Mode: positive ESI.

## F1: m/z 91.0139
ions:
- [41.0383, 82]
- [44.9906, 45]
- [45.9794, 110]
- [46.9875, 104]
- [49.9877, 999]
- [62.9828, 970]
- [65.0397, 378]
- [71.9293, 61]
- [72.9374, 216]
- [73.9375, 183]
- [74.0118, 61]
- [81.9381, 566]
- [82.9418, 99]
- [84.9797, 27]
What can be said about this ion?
Reads as inorganic or metal-containing ion.

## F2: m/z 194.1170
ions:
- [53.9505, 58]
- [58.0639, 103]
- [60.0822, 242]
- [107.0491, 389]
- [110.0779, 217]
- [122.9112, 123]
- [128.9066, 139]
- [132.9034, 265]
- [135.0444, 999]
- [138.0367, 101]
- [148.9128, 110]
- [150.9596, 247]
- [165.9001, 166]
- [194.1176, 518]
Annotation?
Ion formula C11H16NO2+; adduct and structure open.

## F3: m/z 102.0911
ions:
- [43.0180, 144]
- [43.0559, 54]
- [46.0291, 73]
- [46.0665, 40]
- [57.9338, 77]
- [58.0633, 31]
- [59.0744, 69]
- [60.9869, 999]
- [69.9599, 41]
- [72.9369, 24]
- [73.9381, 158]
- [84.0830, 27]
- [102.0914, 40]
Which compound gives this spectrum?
Tentative composition C5H12NO+. The call may need more than this one scan. Some main peaks are unassigned, so the spectrum may be mixed.

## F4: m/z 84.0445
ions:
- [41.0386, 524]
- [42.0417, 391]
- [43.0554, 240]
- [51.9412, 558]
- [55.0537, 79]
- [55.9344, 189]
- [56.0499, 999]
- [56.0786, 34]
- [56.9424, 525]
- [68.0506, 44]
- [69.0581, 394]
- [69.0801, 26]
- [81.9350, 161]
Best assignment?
Tentative composition C4H6NO+. The call may need more than this one scan. Some main peaks are unassigned, so the spectrum may be mixed.

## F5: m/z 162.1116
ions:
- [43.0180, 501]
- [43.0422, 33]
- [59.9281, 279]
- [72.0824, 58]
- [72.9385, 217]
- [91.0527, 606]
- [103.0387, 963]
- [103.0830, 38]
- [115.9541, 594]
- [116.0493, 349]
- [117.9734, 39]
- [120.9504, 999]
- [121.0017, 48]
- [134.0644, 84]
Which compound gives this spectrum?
Ion formula C7H16NO3+; adduct and structure open. A better scan would help confirm this. Some main peaks are unassigned, so the spectrum may be mixed.

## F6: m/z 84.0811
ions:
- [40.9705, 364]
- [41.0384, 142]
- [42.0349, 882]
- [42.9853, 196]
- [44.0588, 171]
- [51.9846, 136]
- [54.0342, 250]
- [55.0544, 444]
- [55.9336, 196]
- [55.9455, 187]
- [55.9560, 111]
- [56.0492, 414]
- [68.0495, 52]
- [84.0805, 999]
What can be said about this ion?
Tentative composition C5H10N+.

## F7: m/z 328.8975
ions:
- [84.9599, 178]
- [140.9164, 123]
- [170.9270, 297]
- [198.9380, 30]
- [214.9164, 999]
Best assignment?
Reads as inorganic or metal-containing ion.

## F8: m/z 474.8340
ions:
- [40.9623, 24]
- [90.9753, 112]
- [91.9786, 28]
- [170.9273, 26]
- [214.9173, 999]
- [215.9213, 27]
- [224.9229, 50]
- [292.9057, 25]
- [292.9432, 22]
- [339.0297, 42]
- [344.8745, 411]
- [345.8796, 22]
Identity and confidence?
Reads as inorganic or metal-containing ion.

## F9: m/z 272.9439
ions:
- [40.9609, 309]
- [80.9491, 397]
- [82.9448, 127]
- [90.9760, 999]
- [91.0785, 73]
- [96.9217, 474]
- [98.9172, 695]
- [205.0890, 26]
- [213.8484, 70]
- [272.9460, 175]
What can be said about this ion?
Reads as inorganic or metal-containing ion.

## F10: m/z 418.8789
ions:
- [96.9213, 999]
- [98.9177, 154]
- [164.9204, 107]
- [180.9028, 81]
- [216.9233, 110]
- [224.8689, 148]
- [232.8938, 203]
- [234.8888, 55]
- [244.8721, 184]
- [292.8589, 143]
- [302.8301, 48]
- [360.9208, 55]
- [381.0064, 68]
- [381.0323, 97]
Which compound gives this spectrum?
Reads as inorganic or metal-containing ion.

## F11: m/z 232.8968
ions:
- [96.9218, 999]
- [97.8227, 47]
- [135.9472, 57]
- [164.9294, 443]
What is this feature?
Reads as salt cluster ion (C2O2ClF3Na2K+).

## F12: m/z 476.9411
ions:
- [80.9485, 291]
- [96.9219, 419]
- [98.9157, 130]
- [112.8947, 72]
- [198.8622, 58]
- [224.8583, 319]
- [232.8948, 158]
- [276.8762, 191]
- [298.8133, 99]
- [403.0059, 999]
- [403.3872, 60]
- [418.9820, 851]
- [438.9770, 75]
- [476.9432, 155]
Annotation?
Reads as inorganic or metal-containing ion.

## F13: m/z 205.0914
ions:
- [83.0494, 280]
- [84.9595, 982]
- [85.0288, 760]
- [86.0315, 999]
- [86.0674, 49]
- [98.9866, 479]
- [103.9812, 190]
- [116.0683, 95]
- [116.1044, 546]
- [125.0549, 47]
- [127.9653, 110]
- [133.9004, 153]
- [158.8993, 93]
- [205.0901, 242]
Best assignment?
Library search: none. No formula scored well. Low-mass fragments fit 85.0288 C4H5O2+, 83.0494 C5H7O+.

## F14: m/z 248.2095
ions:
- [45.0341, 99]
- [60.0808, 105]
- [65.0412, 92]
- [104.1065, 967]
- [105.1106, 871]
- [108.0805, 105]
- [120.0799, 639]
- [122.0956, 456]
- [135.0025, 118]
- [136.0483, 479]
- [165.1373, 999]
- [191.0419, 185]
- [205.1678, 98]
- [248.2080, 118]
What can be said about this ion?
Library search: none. No formula scored well. Low-mass fragments fit 122.0956 C8H12N+, 120.0799 C8H10N+, 60.0808 C3H10N+. Often a marker: 120.0799 (phenylalanine immonium); isomers are possible.

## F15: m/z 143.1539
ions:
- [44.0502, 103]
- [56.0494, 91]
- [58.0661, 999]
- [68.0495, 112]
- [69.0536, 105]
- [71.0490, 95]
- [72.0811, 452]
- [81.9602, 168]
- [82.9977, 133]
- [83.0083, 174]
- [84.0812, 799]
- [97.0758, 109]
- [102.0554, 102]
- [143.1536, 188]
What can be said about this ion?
Ion C8H19N2+, likely [M+H]+ of C8H18N2; structure open.

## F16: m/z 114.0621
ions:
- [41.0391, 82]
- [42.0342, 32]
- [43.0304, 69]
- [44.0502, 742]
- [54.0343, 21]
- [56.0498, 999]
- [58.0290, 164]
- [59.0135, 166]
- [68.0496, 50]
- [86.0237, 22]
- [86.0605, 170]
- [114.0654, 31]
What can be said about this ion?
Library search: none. No formula scored well.

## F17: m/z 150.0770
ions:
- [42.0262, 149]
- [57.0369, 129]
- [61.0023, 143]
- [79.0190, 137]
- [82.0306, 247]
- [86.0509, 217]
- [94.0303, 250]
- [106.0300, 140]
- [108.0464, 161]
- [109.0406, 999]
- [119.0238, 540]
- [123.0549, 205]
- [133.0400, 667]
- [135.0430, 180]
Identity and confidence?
Ion formula C6H8N5+; adduct and structure open.

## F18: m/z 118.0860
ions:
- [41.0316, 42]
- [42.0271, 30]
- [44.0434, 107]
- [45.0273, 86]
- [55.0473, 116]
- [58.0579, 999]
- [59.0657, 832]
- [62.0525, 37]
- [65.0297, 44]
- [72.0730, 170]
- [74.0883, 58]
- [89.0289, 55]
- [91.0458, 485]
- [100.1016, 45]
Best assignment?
Ion formula C5H12NO2+; adduct and structure open. Some main peaks are unassigned, so the spectrum may be mixed.

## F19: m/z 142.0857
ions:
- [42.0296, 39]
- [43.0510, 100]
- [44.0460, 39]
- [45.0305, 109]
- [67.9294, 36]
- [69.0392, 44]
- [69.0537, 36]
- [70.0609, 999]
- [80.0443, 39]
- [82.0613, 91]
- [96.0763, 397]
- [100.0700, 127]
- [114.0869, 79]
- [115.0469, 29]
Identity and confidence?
Tentative composition C7H12NO2+. The call may need more than this one scan. Some main peaks are unassigned, so the spectrum may be mixed.

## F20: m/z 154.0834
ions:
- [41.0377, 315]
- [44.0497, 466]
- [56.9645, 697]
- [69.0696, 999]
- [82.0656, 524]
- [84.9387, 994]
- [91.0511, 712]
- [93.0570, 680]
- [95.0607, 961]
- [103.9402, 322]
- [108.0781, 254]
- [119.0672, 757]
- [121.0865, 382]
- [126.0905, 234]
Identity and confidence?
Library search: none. No formula scored well. Precursor loses CH2O2 to 108.0781. Low-mass fragments fit 95.0607 C5H7N2+, 82.0656 C5H8N+, 69.0696 C5H9+, 44.0497 C2H6N+.

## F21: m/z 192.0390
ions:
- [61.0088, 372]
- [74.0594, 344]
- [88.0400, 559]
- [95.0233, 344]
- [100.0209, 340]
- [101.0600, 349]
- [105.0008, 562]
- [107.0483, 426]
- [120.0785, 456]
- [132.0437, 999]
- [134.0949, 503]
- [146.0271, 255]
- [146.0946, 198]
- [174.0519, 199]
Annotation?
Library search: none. No formula scored well. Low-mass fragments fit 95.0233 C4H3N2O+.

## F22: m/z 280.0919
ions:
- [84.0805, 87, "C5H10N+"]
- [86.0965, 264, "C5H12N+"]
- [97.0281, 107, "C5H5O2+"]
- [98.9767, 85]
- [99.0442, 106, "C5H7O2+"]
- [102.0919, 89, "C5H12NO+"]
- [104.1064, 406, "C5H14NO+"]
- [107.0478, 249]
- [119.0478, 99]
- [134.0337, 91]
- [168.1624, 113]
- [194.0769, 103]
- [220.0981, 95]
- [221.0173, 999, "C5H11NaO6P+ (C3H9N lost)"]
What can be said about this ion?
Tentatively Glycero-3-phosphocholine, C[N+](C)(C)CCOP(=O)([O-])OCC(O)CO (C8H20NO6P, [M+Na]+). Class: Glycerophospholipids.
Candidates for C8H20NO6P [M+Na]+, with the chance of each: Glycero-3-phosphocholine, C[N+](C)(C)CCOP(=O)([O-])OCC(O)CO, p=0.58; beta-glycerylphosphocholine, C[N+](C)(C)CCOP(=O)([O-])OC(CO)CO, p=0.10; none of these, p=0.32

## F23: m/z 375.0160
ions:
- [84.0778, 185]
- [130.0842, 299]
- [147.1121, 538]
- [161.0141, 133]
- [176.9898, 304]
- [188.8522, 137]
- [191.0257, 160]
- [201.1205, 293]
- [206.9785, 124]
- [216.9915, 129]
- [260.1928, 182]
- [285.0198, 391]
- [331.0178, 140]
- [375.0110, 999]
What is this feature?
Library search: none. No formula scored well. Low-mass fragments fit 147.1121 C6H15N2O2+.

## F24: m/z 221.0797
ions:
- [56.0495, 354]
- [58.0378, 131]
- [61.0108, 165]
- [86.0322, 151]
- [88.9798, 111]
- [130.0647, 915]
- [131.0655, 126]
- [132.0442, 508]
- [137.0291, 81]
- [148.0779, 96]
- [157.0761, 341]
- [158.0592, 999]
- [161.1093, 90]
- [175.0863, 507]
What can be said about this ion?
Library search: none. No formula scored well. Low-mass fragments fit 157.0761 C10H9N2+, 130.0647 C9H8N+, 56.0495 C3H6N+. Often a marker: 130.0647 (indole methylene); isomers are possible.

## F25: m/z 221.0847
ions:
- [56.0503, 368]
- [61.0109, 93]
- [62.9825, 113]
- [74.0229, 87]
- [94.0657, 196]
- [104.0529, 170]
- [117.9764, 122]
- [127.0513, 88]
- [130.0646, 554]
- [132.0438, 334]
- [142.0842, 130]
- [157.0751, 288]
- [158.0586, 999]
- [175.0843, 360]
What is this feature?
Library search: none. No formula scored well. Low-mass fragments fit 157.0751 C10H9N2+, 130.0646 C9H8N+. Often a marker: 130.0646 (indole methylene); isomers are possible.

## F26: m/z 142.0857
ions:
- [42.0354, 93]
- [45.0336, 119, "C2H5O+ (C5H7NO lost)"]
- [55.0539, 135, "C4H7+ (C3H5NO2 lost)"]
- [56.0492, 150, "C3H6N+ (C4H6O2 lost)"]
- [56.9421, 325]
- [57.0705, 118, "C4H9+ (C3H3NO2 lost)"]
- [70.0647, 999, "C4H8N+ (C3H4O2 lost)"]
- [82.0167, 59]
- [84.0797, 132, "C5H10N+ (C2H2O2 lost)"]
- [85.0897, 56]
- [86.0944, 68]
- [94.0654, 74, "C6H8N+ (CH4O2 lost)"]
- [96.0806, 525, "C6H10N+ (CH2O2 lost)"]
- [142.0853, 160, "precursor"]
Which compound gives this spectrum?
Ion C7H12NO2+, likely [M+H]+ of C7H11NO2; structure open.

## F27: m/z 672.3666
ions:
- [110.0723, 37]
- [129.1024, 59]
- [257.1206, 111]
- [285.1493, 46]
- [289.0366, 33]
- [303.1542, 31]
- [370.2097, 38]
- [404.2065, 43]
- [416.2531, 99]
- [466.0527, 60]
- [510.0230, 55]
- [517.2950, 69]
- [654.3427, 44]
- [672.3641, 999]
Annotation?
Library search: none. No formula scored well. Low-mass fragments fit 129.1024 C6H13N2O+.

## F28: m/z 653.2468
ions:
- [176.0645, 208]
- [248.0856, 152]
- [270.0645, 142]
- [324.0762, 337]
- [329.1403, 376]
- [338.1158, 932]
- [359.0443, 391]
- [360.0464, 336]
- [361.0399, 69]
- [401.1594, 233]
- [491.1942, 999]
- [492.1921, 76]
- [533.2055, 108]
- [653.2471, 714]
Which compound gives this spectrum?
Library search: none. No formula scored well. Precursor loses C6H10O5 to 491.1942, C12H20O10 to 329.1403.

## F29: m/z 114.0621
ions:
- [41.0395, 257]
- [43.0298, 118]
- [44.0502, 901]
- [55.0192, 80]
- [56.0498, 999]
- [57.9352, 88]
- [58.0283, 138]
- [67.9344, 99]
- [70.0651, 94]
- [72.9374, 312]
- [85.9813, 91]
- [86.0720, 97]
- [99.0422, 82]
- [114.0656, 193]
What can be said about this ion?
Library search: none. No formula scored well.

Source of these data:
Organism: Homo sapiens
Mass spectrometer: 6545 Q-TOF LC/MS
Dataset: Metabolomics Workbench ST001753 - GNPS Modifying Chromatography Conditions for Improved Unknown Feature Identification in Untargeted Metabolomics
